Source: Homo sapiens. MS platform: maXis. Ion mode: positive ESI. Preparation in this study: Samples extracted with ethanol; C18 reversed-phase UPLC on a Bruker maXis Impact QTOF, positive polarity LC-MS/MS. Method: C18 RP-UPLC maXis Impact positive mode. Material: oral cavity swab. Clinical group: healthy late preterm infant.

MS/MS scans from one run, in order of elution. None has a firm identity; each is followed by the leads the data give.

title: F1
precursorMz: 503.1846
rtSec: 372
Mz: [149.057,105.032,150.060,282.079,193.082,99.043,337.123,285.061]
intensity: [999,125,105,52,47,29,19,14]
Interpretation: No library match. Candidate ion formulas, none certain: C25H31N2O7S+ (100% of fragment height).

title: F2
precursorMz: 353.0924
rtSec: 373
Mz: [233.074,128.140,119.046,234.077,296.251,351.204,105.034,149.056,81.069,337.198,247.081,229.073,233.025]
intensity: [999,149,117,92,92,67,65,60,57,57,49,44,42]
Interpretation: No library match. Candidate ion formulas, none certain: C14H17N4O5S+ (72% of fragment height).

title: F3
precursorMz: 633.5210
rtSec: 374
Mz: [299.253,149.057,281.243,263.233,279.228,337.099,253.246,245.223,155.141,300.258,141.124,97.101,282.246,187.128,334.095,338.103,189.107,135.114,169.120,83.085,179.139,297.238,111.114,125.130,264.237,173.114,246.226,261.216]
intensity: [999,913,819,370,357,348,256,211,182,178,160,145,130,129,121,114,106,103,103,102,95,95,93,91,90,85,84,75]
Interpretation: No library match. Formula: undetermined. By mass alone: 97.101 C7H13+, 83.085 C6H11+.

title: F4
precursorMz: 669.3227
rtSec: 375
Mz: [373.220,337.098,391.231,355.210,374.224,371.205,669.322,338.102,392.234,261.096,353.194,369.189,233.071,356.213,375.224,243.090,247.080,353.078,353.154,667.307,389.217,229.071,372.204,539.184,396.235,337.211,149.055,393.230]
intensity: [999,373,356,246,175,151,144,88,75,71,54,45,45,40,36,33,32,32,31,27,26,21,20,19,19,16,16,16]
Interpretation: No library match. Candidate ion formulas, none certain: C37H50O9P+ (100% of fragment height).

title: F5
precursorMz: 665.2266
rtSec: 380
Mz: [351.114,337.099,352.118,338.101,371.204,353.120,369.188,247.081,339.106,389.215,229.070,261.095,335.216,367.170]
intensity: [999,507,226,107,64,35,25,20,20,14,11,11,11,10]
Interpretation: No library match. Candidate ion formulas, none certain: C35H37O13+ (97% of fragment height).

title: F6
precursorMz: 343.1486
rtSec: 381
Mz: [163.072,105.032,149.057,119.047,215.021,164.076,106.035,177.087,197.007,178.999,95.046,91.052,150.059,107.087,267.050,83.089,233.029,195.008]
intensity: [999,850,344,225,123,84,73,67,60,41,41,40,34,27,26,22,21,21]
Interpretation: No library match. Candidate ion formulas, none certain: C15H23N2O7+ (77% of fragment height).

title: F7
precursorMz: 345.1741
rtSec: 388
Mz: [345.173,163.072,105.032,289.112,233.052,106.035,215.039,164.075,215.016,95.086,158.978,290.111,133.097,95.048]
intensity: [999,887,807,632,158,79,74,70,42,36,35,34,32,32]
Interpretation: Ion formula probably C20H25O5+. The call may need more than this one scan. Some main peaks are unassigned, so the spectrum may be mixed.

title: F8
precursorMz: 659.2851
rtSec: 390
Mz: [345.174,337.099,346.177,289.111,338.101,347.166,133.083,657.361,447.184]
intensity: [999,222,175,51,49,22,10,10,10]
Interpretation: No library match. Candidate ion formulas, none certain: C38H43O10+ (93% of fragment height).

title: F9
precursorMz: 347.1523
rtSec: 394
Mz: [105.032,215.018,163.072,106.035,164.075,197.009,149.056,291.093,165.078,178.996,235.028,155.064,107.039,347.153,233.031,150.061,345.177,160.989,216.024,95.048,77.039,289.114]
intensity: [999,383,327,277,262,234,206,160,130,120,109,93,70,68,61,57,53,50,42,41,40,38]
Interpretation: Ion formula probably C19H23O6+. The call may need more than this one scan. Some main peaks are unassigned, so the spectrum may be mixed.

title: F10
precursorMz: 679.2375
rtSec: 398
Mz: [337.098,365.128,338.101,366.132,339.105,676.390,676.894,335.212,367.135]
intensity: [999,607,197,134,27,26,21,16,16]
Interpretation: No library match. Candidate ion formulas, none certain: C36H39O13+ (87% of fragment height).

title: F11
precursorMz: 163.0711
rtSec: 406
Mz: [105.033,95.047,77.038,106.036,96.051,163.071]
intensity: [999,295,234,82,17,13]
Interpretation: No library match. Formula: undetermined.

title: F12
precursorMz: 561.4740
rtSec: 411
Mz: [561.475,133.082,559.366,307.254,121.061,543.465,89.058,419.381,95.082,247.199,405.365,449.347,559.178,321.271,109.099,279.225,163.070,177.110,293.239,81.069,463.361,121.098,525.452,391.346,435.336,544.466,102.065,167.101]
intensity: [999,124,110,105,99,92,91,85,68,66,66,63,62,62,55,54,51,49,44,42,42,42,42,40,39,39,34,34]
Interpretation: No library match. Formula: undetermined. Mass differences fit H2O to 543.465, 2 H2O to 525.452.

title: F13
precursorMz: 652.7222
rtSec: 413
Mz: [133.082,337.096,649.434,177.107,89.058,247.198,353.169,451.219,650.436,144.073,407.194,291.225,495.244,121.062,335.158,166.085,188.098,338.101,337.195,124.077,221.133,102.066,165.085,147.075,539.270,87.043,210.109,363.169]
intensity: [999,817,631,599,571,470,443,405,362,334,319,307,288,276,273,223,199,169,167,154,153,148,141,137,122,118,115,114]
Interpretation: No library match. Formula: undetermined. By mass alone: 89.058 C4H9O2+, 87.043 C4H7O2+. Possible markers: 89.058 (polyethylene glycol unit).

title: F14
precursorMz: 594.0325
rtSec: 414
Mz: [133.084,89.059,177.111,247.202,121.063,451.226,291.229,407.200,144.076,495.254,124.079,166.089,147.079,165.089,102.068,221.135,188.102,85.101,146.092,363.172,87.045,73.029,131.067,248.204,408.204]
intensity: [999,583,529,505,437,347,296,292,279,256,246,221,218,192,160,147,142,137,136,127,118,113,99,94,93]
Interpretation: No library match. Formula: undetermined. By mass alone: 89.059 C4H9O2+, 87.045 C4H7O2+, 85.101 C6H13+, 73.029 C3H5O2+. Possible markers: 89.059 (polyethylene glycol unit).

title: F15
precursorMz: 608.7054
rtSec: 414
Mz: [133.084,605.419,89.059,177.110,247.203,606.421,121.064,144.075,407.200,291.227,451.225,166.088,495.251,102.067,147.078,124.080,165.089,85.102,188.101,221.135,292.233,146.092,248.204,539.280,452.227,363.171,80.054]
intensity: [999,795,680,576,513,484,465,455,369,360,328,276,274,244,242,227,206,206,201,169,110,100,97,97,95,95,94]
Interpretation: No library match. Formula: undetermined. By mass alone: 144.075 C5H10N3O2+, 89.059 C4H9O2+, 85.102 C6H13+. Possible markers: 89.059 (polyethylene glycol unit).

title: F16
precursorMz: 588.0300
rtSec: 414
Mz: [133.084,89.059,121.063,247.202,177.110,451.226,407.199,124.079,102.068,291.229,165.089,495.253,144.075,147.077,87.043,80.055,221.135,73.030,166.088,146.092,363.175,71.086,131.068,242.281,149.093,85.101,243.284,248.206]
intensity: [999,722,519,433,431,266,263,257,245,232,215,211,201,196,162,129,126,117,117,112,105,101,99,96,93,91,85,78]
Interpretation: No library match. Formula: undetermined. By mass alone: 144.075 C5H10N3O2+, 89.059 C4H9O2+, 87.043 C4H7O2+, 85.101 C6H13+, 73.030 C3H5O2+, 71.086 C5H11+. Possible markers: 89.059 (polyethylene glycol unit).

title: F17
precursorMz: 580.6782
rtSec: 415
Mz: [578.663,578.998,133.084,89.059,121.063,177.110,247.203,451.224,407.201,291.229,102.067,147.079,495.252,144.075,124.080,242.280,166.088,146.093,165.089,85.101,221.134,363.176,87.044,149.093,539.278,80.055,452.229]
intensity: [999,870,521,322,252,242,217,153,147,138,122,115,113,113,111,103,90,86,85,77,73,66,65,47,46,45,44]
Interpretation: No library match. Formula: undetermined. By mass alone: 89.059 C4H9O2+, 87.044 C4H7O2+, 85.101 C6H13+. Possible markers: 89.059 (polyethylene glycol unit).

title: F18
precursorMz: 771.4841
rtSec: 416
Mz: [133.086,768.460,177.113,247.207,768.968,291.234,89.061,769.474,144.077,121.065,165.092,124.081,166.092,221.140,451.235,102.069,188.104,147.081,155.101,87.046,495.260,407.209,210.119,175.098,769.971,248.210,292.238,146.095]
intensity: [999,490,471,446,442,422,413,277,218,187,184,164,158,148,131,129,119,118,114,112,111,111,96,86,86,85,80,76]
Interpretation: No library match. Formula: undetermined. By mass alone: 89.061 C4H9O2+, 87.046 C4H7O2+. Possible markers: 89.061 (polyethylene glycol unit).

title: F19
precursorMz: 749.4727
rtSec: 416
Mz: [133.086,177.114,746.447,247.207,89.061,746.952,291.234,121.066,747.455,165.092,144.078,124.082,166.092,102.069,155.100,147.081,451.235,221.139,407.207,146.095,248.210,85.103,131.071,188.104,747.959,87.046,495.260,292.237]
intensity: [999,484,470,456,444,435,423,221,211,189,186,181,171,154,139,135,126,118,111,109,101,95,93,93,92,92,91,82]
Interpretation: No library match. Formula: undetermined. By mass alone: 89.061 C4H9O2+, 87.046 C4H7O2+, 85.103 C6H13+. Possible markers: 89.061 (polyethylene glycol unit).
